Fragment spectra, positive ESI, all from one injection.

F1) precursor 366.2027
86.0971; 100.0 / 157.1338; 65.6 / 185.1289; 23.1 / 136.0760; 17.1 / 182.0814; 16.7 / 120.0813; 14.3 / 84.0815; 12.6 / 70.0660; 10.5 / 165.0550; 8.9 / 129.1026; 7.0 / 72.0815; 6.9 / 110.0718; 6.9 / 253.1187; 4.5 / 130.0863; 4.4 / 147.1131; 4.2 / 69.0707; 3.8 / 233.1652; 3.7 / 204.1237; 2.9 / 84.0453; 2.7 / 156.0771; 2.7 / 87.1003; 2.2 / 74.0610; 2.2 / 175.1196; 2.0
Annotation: [M+H]+ of C18H27N3O5; a weak lead is Ala-Ile-Tyr, CCC(C)C(NC(=O)C(C)N)C(=O)NC(Cc1ccc(O)cc1)C(=O)O or something close to it. Likely class: Polypeptides. Retention time: 122 s.
Possible structures for C18H27N3O5 [M+H]+ (probability): 17% Ile-Ala-Tyr, CCC(C)C(N)C(=O)NC(C)C(=O)NC(Cc1ccc(O)cc1)C(=O)O | 10% Ala-Ile-Tyr, CCC(C)C(NC(=O)C(C)N)C(=O)NC(Cc1ccc(O)cc1)C(=O)O | 6% Leu-Ala-Tyr, CC(C)CC(N)C(=O)NC(C)C(=O)NC(Cc1ccc(O)cc1)C(=O)O | 67% none of these
Assigned peaks: 70.0660 C4H8N+ | 72.0815 C4H10N+ | 84.0815 C5H10N+ | 86.0971 C5H12N+ | 110.0718 C5H8N3+ | 120.0813 C8H10N+ | 129.1026 C6H13N2O+ | 130.0863 C6H12NO2+ | 136.0760 C8H10NO+ | 147.1131 C6H15N2O2+ | 157.1338 C8H17N2O+ | 165.0550 C9H9O3+ | 182.0814 C9H12NO3+ loss of C9H16N2O2 | 185.1289 C9H17N2O2+ loss of C9H11NO3 | 253.1187 C12H17N2O4+ loss of C6H11NO

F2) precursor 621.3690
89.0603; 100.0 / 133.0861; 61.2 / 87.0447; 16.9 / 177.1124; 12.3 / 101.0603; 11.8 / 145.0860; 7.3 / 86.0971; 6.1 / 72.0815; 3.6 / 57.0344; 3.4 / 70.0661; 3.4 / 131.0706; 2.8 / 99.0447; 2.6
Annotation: Tentative composition C27H57O15+. Retention time: 178 s.
Assigned peaks: 87.0447 C4H7O2+ | 89.0603 C4H9O2+ | 101.0603 C5H9O2+ | 133.0861 C6H13O3+ | 145.0860 C7H13O3+ | 177.1124 C8H17O4+

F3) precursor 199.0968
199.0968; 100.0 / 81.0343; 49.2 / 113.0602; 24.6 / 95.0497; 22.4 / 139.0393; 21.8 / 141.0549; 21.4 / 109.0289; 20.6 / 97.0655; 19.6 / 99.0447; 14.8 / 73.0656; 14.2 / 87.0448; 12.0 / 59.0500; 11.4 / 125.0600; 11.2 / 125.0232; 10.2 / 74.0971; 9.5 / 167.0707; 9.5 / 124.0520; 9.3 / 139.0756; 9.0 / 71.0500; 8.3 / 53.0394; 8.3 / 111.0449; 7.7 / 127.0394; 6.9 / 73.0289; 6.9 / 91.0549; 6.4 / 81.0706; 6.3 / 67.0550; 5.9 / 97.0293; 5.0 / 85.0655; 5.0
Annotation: Ion C10H15O4+, likely [M+H]+ of C10H14O4; structure open. Retention time: 318 s.
Possible structures for C10H14O4 [M+H]+ (probability): 23% 2-[5-(methoxymethyl)furan-2-yl]-1,3-dioxane, COCc1ccc(C2OCCCO2)o1 | 77% none of these
Assigned peaks: 53.0394 C4H5+ loss of C6H10O4 | 59.0500 C3H7O+ loss of C7H8O3 | 67.0550 C5H7+ loss of C5H8O4 | 71.0500 C4H7O+ loss of C6H8O3 | 73.0289 C3H5O2+ loss of C7H10O2 | 73.0656 C4H9O+ loss of C6H6O3 | 81.0343 C5H5O+ loss of C5H10O3 | 81.0706 C6H9+ loss of C4H6O4 | 85.0655 C5H9O+ loss of C5H6O3 | 87.0448 C4H7O2+ loss of C6H8O2 | 91.0549 C7H7+ loss of C3H8O4 | 95.0497 C6H7O+ loss of C4H8O3 | 97.0293 C5H5O2+ loss of C5H10O2 | 97.0655 C6H9O+ loss of C4H6O3 | 99.0447 C5H7O2+ loss of C5H8O2 | 109.0289 C6H5O2+ loss of C4H10O2 | 111.0449 C6H7O2+ loss of C4H8O2 | 113.0602 C6H9O2+ loss of C4H6O2 | 124.0520 C7H8O2+• | 125.0232 C6H5O3+ loss of C4H10O | 125.0600 C7H9O2+ loss of C3H6O2 | 127.0394 C6H7O3+ loss of C4H8O | 139.0393 C7H7O3+ loss of C3H8O | 139.0756 C8H11O2+ loss of C2H4O2 | 141.0549 C7H9O3+ loss of C3H6O | 167.0707 C9H11O3+ loss of CH4O | 199.0968 precursor

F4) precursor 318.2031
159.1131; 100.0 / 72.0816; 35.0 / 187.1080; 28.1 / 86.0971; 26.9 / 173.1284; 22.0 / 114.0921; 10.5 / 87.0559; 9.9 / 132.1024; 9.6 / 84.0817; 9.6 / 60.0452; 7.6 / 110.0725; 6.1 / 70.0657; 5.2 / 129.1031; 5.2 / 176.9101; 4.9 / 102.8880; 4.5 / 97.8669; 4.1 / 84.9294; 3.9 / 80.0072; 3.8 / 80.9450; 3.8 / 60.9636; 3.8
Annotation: [M+H]+ of C14H27N3O5; a weak lead is Ser-Val-Leu, CC(C)CC(NC(=O)C(NC(=O)C(N)CO)C(C)C)C(=O)O or something close to it. Likely class: Carboxylic acids and derivatives. Retention time: 106 s.
Possible structures for C14H27N3O5 [M+H]+ (probability): 20% Ser-Val-Ile, CCC(C)C(NC(=O)C(NC(=O)C(N)CO)C(C)C)C(=O)O | 15% Ser-Val-Leu, CC(C)CC(NC(=O)C(NC(=O)C(N)CO)C(C)C)C(=O)O | 7% Ser-Leu-Val, CC(C)CC(NC(=O)C(N)CO)C(=O)NC(C(=O)O)C(C)C | 58% none of these
Assigned peaks: 60.0452 C2H6NO+ | 70.0657 C4H8N+ | 72.0816 C4H10N+ | 84.0817 C5H10N+ | 86.0971 C5H12N+ | 87.0559 C3H7N2O+ | 110.0725 C5H8N3+ | 114.0921 C6H12NO+ | 129.1031 C6H13N2O+ loss of C8H15NO4 | 132.1024 C6H14NO2+ loss of C8H14N2O3 | 159.1131 C7H15N2O2+ loss of C7H13NO3 | 173.1284 C8H17N2O2+ loss of C6H11NO3 | 187.1080 C8H15N2O3+ loss of C6H13NO2

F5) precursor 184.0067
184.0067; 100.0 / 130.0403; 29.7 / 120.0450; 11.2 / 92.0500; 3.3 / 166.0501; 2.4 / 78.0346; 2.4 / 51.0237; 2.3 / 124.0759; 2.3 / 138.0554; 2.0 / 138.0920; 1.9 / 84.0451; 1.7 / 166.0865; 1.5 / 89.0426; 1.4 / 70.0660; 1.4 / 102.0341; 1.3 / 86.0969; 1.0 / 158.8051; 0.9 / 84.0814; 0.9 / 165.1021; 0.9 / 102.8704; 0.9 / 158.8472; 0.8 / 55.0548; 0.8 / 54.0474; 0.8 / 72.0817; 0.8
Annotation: Tentative composition C7H6NO3S+. The call may need more than this one scan. Retention time: 42 s.

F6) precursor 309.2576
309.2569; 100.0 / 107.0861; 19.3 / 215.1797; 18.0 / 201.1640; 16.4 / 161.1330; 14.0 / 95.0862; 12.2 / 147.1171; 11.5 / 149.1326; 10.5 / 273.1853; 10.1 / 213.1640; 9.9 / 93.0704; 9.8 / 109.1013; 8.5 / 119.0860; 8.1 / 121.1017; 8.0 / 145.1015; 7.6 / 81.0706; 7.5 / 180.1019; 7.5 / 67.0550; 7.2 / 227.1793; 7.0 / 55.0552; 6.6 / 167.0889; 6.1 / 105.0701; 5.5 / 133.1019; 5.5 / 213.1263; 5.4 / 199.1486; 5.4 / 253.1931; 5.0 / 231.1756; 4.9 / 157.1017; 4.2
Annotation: Tentative composition C23H33+. Retention time: 261 s.
Assigned peaks: 55.0552 C4H7+ | 67.0550 C5H7+ | 81.0706 C6H9+ | 93.0704 C7H9+ | 95.0862 C7H11+ | 105.0701 C8H9+ | 107.0861 C8H11+ | 109.1013 C8H13+ | 119.0860 C9H11+ loss of C14H22 | 121.1017 C9H13+ loss of C14H20 | 133.1019 C10H13+ loss of C13H20 | 145.1015 C11H13+ loss of C12H20 | 147.1171 C11H15+ loss of C12H18 | 149.1326 C11H17+ loss of C12H16 | 157.1017 C12H13+ loss of C11H20 | 161.1330 C12H17+ loss of C11H16 | 199.1486 C15H19+ loss of C8H14 | 201.1640 C15H21+ loss of C8H12 | 213.1640 C16H21+ loss of C7H12 | 215.1797 C16H23+ loss of C7H10 | 227.1793 C17H23+ loss of C6H10 | 309.2569 precursor

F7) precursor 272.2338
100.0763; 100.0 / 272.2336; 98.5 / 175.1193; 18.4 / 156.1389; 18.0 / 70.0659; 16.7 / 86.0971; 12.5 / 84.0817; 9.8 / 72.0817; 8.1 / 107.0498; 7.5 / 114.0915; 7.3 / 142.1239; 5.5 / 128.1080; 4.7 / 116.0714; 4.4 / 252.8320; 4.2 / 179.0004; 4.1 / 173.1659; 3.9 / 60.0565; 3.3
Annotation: Ion C14H30N3O2+, likely [M+H]+ of C14H29N3O2; structure open. Retention time: 68 s.
Assigned peaks: 70.0659 C4H8N+ | 72.0817 C4H10N+ | 84.0817 C5H10N+ loss of C9H20N2O2 | 86.0971 C5H12N+ loss of C9H18N2O2 | 100.0763 C5H10NO+ loss of C9H20N2O | 107.0498 C7H7O+ loss of C7H23N3O | 114.0915 C6H12NO+ loss of C8H18N2O | 116.0714 C5H10NO2+ loss of C9H20N2 | 128.1080 C7H14NO+ loss of C7H16N2O | 142.1239 C8H16NO+ loss of C6H14N2O | 156.1389 C9H18NO+ loss of C5H12N2O | 272.2336 precursor

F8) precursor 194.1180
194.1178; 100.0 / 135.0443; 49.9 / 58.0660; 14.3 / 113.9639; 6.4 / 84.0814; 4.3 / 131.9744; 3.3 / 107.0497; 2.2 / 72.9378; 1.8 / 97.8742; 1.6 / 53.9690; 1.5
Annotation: Tentatively (4-carboxyphenyl)methyl-trimethylazanium, C[N+](C)(C)Cc1ccc(C(=O)O)cc1 (C11H16NO2, [M]+). Retention time: 60 s.
Possible structures for C11H16NO2 [M]+ (probability): 56% (4-carboxyphenyl)methyl-trimethylazanium, C[N+](C)(C)Cc1ccc(C(=O)O)cc1 | 6% (3-carboxyphenyl)methyl-trimethylazanium, C[N+](C)(C)Cc1cccc(C(=O)O)c1 | 38% none of these
Assigned peaks: 58.0660 C3H8N+ loss of C8H8O2 | 84.0814 C5H10N+ loss of C6H6O2 | 107.0497 C7H7O+ loss of C4H9NO | 135.0443 C8H7O2+ loss of C3H9N | 194.1178 precursor

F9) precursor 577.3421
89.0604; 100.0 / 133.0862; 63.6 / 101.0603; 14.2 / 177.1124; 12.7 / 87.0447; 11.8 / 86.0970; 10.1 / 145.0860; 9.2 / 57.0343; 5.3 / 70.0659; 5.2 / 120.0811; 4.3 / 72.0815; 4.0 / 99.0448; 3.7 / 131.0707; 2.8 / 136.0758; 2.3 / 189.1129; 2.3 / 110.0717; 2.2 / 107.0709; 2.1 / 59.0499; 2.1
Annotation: Small ions: 133.0862 C6H13O3+, 101.0603 C5H9O2+, 89.0604 C4H9O2+, 87.0447 C4H7O2+, 86.0970 C5H12N+, 70.0659 C4H8N+. Often a marker: 133.0862 (polyethylene glycol unit), 89.0604 (polyethylene glycol unit); isomers are possible. Retention time: 176 s.

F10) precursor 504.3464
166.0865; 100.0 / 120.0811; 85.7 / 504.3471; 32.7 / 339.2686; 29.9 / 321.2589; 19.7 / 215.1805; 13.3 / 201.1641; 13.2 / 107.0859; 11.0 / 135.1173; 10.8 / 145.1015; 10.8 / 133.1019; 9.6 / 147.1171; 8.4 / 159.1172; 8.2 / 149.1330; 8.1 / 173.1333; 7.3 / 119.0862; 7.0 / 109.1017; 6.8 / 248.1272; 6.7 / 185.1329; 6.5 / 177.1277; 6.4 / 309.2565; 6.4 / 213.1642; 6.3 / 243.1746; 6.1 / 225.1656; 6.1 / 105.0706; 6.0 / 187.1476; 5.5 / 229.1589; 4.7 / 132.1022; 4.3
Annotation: Tentatively Phe-DCA, CC(CCC(=O)NC(Cc1ccccc1)C(=O)O)C1CCC2C3CCC4CC(O)CCC4(C)C3CC(O)C12C (C33H49NO5, [M+H-2H2O]+). Likely class: Steroids and steroid derivatives. Retention time: 290 s.
Possible structures (probability): 55% Phe-DCA, CC(CCC(=O)NC(Cc1ccccc1)C(=O)O)C1CCC2C3CCC4CC(O)CCC4(C)C3CC(O)C12C as [M+H-2H2O]+ | 11% CC(CCC(=O)NC(Cc1ccccc1)C(=O)O)C1CCC2C3CC=C4CC(O)CCC4(C)C3CCC12C as [M+H-H2O]+ | 3% CC(CCC(=O)NC(Cc1ccccc1)C(=O)O)C1CCC2C3C(O)CC4CCCCC4(C)C3CC(O)C12C as [M+H-2H2O]+ (in silico) | 31% none of these
Assigned peaks: 105.0706 C8H9+ | 107.0859 C8H11+ | 109.1017 C8H13+ | 119.0862 C9H11+ | 120.0811 C8H10N+ | 132.1022 C6H14NO2+ | 133.1019 C10H13+ | 135.1173 C10H15+ | 145.1015 C11H13+ | 147.1171 C11H15+ | 149.1330 C11H17+ | 159.1172 C12H15+ | 166.0865 C9H12NO2+ | 173.1333 C13H17+ | 177.1277 C12H17O+ | 185.1329 C14H17+ | 201.1641 C15H21+ | 213.1642 C16H21+ | 215.1805 C16H23+ | 229.1589 C16H21O+ | 243.1746 C17H23O+ | 321.2589 C24H33+ loss of C9H13NO3 | 339.2686 C24H35O+ loss of C9H11NO2 | 504.3471 precursor

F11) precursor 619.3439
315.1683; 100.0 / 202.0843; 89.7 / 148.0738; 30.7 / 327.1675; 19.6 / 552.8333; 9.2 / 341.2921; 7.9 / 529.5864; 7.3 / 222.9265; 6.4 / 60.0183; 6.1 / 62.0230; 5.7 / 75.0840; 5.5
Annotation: Likely Stercobilinogen, CCC1C(=O)NC(Cc2[nH]c(Cc3[nH]c(CC4NC(=O)C(C)C4CC)c(C)c3CCC(=O)O)c(CCC(=O)O)c2C)C1C (C33H48N4O6, [M+Na]+). Retention time: 280 s.
Possible structures for C33H48N4O6 [M+Na]+ (probability): 75% Stercobilinogen, CCC1C(=O)NC(Cc2[nH]c(Cc3[nH]c(CC4NC(=O)C(C)C4CC)c(C)c3CCC(=O)O)c(CCC(=O)O)c2C)C1C | 25% none of these
Assigned peaks: 62.0230 CH4NO2+ | 148.0738 C7H11NNaO+ | 202.0843 C10H13NNaO2+ | 327.1675 C14H23N4O5+ | 341.2921 C18H37N4O2+

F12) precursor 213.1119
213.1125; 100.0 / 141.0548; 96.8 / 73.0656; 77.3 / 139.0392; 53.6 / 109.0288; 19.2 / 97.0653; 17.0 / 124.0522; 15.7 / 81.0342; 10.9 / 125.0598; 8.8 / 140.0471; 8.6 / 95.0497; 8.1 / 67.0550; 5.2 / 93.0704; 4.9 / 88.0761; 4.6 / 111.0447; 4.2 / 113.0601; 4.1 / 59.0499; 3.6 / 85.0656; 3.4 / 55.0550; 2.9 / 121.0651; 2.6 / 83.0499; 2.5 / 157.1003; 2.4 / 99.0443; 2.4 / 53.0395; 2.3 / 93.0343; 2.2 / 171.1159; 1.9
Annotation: Ion C11H17O4+, likely [M+H]+ of C11H16O4; structure open. Retention time: 263 s.
Assigned peaks: 67.0550 C5H7+ loss of C6H10O4 | 73.0656 C4H9O+ loss of C7H8O3 | 81.0342 C5H5O+ loss of C6H12O3 | 93.0704 C7H9+ loss of C4H8O4 | 95.0497 C6H7O+ loss of C5H10O3 | 97.0653 C6H9O+ loss of C5H8O3 | 109.0288 C6H5O2+ loss of C5H12O2 | 111.0447 C6H7O2+ loss of C5H10O2 | 113.0601 C6H9O2+ loss of C5H8O2 | 124.0522 C7H8O2+• | 125.0598 C7H9O2+ loss of C4H8O2 | 139.0392 C7H7O3+ loss of C4H10O | 141.0548 C7H9O3+ loss of C4H8O | 213.1125 precursor

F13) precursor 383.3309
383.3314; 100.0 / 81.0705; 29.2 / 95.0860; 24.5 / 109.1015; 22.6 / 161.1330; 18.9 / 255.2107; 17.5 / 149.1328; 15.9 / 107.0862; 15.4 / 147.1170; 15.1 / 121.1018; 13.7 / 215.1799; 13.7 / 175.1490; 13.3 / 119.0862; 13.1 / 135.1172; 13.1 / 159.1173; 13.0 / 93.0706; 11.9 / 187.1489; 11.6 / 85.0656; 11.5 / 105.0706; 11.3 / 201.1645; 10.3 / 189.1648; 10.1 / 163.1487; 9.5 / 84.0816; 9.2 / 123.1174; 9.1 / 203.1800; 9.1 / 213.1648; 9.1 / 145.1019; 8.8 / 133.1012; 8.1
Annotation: Small ions: 163.1487 C12H19+, 161.1330 C12H17+, 159.1173 C12H15+, 149.1328 C11H17+, 147.1170 C11H15+, 145.1019 C11H13+, 135.1172 C10H15+, 133.1012 C10H13+, 123.1174 C9H15+, 121.1018 C9H13+, 119.0862 C9H11+, 109.1015 C8H13+, 107.0862 C8H11+, 105.0706 C8H9+, 95.0860 C7H11+, 93.0706 C7H9+, 85.0656 C5H9O+, 84.0816 C5H10N+, 81.0705 C6H9+. Often a marker: 84.0816 (lysine or pipecolate immonium); isomers are possible. Retention time: 288 s.

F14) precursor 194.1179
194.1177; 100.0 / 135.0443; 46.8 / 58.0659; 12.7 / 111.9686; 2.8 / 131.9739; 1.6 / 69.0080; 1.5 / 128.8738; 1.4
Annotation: Tentatively (4-carboxyphenyl)methyl-trimethylazanium, C[N+](C)(C)Cc1ccc(C(=O)O)cc1 (C11H16NO2, [M]+). Retention time: 314 s.
Possible structures for C11H16NO2 [M]+ (probability): 58% (4-carboxyphenyl)methyl-trimethylazanium, C[N+](C)(C)Cc1ccc(C(=O)O)cc1 | 6% (3-carboxyphenyl)methyl-trimethylazanium, C[N+](C)(C)Cc1cccc(C(=O)O)c1 | 36% none of these
Assigned peaks: 58.0659 C3H8N+ loss of C8H8O2 | 135.0443 C8H7O2+ loss of C3H9N | 194.1177 precursor

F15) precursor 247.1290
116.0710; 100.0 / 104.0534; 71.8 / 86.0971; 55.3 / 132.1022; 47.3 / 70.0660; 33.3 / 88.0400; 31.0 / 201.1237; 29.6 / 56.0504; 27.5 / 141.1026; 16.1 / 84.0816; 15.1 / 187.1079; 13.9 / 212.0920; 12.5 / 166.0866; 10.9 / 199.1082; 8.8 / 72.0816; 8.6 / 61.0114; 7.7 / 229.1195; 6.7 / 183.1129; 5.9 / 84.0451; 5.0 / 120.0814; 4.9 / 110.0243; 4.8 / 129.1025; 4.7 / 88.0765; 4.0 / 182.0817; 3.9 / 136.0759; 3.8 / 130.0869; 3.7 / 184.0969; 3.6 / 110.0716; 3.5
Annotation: [M+H]+ of C10H18N2O5; a weak lead is Asp-Ile, CCC(C)C(NC(=O)C(N)CC(=O)O)C(=O)O or something close to it. Likely class: Carboxylic acids and derivatives. Retention time: 41 s.
Possible structures for C10H18N2O5 [M+H]+ (probability): 63% Asp-Ile, CCC(C)C(NC(=O)C(N)CC(=O)O)C(=O)O | 11% aspartylleucine, CC(C)CC(NC(=O)C(N)CC(=O)O)C(=O)O | 26% none of these
Assigned peaks: 56.0504 C3H6N+ loss of C7H13NO5 | 70.0660 C4H8N+ loss of C6H11NO5 | 72.0816 C4H10N+ loss of C6H9NO5 | 84.0451 C4H6NO+ loss of C6H13NO4 | 84.0816 C5H10N+ loss of C5H9NO5 | 86.0971 C5H12N+ loss of C5H7NO5 | 88.0400 C3H6NO2+ loss of C7H13NO3 | 88.0765 C4H10NO+ loss of C6H9NO4 | 110.0243 C5H4NO2+ loss of C5H15NO3 | 116.0710 C5H10NO2+ loss of C5H9NO3 | 120.0814 C8H10N+ loss of C2H9NO5 | 129.1025 C6H13N2O+ loss of C4H6O4 | 132.1022 C6H14NO2+ loss of C4H5NO3 | 141.1026 C7H13N2O+ loss of C3H6O4 | 166.0866 C9H12NO2+ loss of CH7NO3 | 183.1129 C9H15N2O2+ loss of CH2O2 + H2O | 187.1079 C8H15N2O3+ loss of C2H4O2 | 199.1082 C9H15N2O3+ loss of CH4O2 | 201.1237 C9H17N2O3+ loss of CH2O2 | 212.0920 C10H14NO4+ loss of H2O + NH3 | 229.1195 C10H17N2O4+ loss of H2O

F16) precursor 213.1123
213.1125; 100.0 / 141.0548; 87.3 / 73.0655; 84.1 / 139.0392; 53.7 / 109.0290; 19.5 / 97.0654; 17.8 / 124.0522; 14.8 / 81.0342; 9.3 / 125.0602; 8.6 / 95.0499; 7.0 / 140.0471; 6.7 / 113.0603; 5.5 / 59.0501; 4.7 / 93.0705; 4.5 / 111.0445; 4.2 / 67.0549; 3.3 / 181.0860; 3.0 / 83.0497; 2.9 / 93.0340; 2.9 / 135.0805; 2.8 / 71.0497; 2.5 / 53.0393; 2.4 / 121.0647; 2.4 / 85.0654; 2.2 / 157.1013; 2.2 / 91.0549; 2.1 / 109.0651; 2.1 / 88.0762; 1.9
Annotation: Ion C11H17O4+, likely [M+H]+ of C11H16O4; structure open. Retention time: 301 s.
Assigned peaks: 59.0501 C3H7O+ loss of C8H10O3 | 73.0655 C4H9O+ loss of C7H8O3 | 81.0342 C5H5O+ loss of C6H12O3 | 93.0705 C7H9+ loss of C4H8O4 | 95.0499 C6H7O+ loss of C5H10O3 | 97.0654 C6H9O+ loss of C5H8O3 | 109.0290 C6H5O2+ loss of C5H12O2 | 111.0445 C6H7O2+ loss of C5H10O2 | 113.0603 C6H9O2+ loss of C5H8O2 | 124.0522 C7H8O2+• | 125.0602 C7H9O2+ loss of C4H8O2 | 139.0392 C7H7O3+ loss of C4H10O | 141.0548 C7H9O3+ loss of C4H8O | 213.1125 precursor

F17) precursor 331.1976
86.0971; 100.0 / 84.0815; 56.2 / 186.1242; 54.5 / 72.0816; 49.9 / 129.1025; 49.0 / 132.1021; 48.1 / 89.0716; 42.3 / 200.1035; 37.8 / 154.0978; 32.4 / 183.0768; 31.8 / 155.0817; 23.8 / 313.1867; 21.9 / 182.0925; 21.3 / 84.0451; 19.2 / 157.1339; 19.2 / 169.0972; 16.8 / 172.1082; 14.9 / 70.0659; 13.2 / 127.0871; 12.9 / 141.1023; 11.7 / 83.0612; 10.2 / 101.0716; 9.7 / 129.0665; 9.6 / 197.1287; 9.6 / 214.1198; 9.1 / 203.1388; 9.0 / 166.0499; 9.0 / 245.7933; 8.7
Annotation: [M+H]+ of C14H26N4O5; a weak lead is Asn-Val-Val, CC(C)C(NC(=O)C(NC(=O)C(N)CC(N)=O)C(C)C)C(=O)O or something close to it. Retention time: 46 s.
Possible structures for C14H26N4O5 [M+H]+ (probability): 35% Asn-Val-Val, CC(C)C(NC(=O)C(NC(=O)C(N)CC(N)=O)C(C)C)C(=O)O | 4% Gln-Ala-Leu, CC(C)CC(NC(=O)C(C)NC(=O)C(N)CCC(N)=O)C(=O)O | 61% none of these
Assigned peaks: 70.0659 C4H8N+ | 72.0816 C4H10N+ | 83.0612 C4H7N2+ | 84.0451 C4H6NO+ | 84.0815 C5H10N+ | 86.0971 C5H12N+ | 89.0716 C3H9N2O+ | 101.0716 C4H9N2O+ | 127.0871 C6H11N2O+ | 129.0665 C5H9N2O2+ | 129.1025 C6H13N2O+ | 132.1021 C6H14NO2+ loss of C8H13N3O3 | 141.1023 C7H13N2O+ loss of C7H14N2O4 | 154.0978 C7H12N3O+ loss of C7H15NO4 | 155.0817 C7H11N2O2+ loss of C7H16N2O3 | 157.1339 C8H17N2O+ loss of C6H10N2O4 | 166.0499 C8H8NO3+ loss of C6H19N3O2 | 169.0972 C8H13N2O2+ loss of C6H14N2O3 | 172.1082 C7H14N3O2+ loss of C7H13NO3 | 182.0925 C8H12N3O2+ loss of C6H15NO3 | 183.0768 C8H11N2O3+ loss of C6H16N2O2 | 186.1242 C8H16N3O2+ loss of C6H11NO3 | 197.1287 C10H17N2O2+ loss of C4H10N2O3 | 200.1035 C8H14N3O3+ loss of C6H13NO2 | 203.1388 C9H19N2O3+ loss of C5H8N2O2 | 214.1198 C9H16N3O3+ loss of C5H11NO2

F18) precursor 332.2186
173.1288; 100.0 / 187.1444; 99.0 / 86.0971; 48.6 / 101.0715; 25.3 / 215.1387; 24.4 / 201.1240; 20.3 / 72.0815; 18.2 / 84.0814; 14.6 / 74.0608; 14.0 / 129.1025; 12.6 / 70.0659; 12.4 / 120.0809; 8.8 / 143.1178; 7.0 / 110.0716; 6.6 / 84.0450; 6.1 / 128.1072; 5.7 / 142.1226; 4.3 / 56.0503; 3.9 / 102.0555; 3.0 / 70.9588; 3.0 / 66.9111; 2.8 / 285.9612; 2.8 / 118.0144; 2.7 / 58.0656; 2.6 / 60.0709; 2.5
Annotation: Ion C15H30N3O5+, likely [M+H]+ of C15H29N3O5; structure open. Retention time: 116 s.
Possible structures for C15H29N3O5 [M+H]+ (probability): 20% Thr-Val-Leu, CC(C)CC(NC(=O)C(NC(=O)C(N)C(C)O)C(C)C)C(=O)O | 14% Thr-Val-Ile, CCC(C)C(NC(=O)C(NC(=O)C(N)C(C)O)C(C)C)C(=O)O | 66% none of these
Assigned peaks: 70.0659 C4H8N+ | 72.0815 C4H10N+ | 74.0608 C3H8NO+ | 84.0450 C4H6NO+ | 84.0814 C5H10N+ | 86.0971 C5H12N+ | 101.0715 C4H9N2O+ | 110.0716 C5H8N3+ | 120.0809 C8H10N+ | 128.1072 C7H14NO+ | 129.1025 C6H13N2O+ | 142.1226 C8H16NO+ loss of C7H14N2O4 | 143.1178 C7H15N2O+ loss of C8H15NO4 | 173.1288 C8H17N2O2+ loss of C7H13NO3 | 187.1444 C9H19N2O2+ loss of C6H11NO3 | 201.1240 C9H17N2O3+ loss of C6H13NO2 | 215.1387 C10H19N2O3+ loss of C5H11NO2

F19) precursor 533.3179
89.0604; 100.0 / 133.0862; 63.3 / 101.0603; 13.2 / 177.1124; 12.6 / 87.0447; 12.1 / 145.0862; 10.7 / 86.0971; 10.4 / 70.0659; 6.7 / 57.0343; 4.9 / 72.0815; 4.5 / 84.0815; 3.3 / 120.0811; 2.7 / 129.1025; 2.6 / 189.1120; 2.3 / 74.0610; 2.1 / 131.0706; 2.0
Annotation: Small ions: 145.0862 C7H13O3+, 133.0862 C6H13O3+, 101.0603 C5H9O2+, 89.0604 C4H9O2+, 87.0447 C4H7O2+, 86.0971 C5H12N+, 70.0659 C4H8N+. Often a marker: 133.0862 (polyethylene glycol unit), 89.0604 (polyethylene glycol unit); isomers are possible. Retention time: 154 s.

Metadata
Sample origin: Homo sapiens
Instrument: Q Exactive
Study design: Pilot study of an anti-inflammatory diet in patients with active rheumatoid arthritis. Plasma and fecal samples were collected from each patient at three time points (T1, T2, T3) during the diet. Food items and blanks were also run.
This injection: material: feces; method: C18 reverse phase, ESI positive, Q Exactive; clinical group: rheumatoid arthritis; time: visit T1; extract: methanol-water (1:1); treatment: anti-inflammatory diet
Title: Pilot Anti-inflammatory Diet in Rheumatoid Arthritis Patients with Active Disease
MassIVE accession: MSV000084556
